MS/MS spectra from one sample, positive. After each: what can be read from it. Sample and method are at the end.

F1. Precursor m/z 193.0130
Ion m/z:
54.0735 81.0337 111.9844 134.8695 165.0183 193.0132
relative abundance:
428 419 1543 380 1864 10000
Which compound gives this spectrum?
Precursor loses CO to 165.0183. Tentatively Trimellitic anhydride, O=C(O)c1ccc2c(c1)C(=O)OC2=O (C9H4O5, [M+H]+). Retention time: 611 s.

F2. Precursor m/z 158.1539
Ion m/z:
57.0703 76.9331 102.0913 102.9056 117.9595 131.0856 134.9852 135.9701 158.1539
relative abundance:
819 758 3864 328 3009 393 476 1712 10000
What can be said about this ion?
Precursor loses C4H8 to 102.0913. C9H20NO+; most likely C9H19NO as [M+H]+. No structure assigned. Retention time: 613 s.

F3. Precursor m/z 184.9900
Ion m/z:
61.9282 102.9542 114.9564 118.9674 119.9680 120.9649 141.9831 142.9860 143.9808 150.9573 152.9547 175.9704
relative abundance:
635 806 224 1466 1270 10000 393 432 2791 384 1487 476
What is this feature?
Likely inorganic or metal-containing ion. Confidence 0.80. Retention time: 613 s.

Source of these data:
Mass spectrometer: Q Exactive
Sample: material: six sulfonamide standard mix; method: C18 reverse phase, positive mode, Q Exactive; run type: standard
Study: ONR Primary - Stool
Keywords: sleep, GNPS, ONR, Stool, Metabolomics
Repository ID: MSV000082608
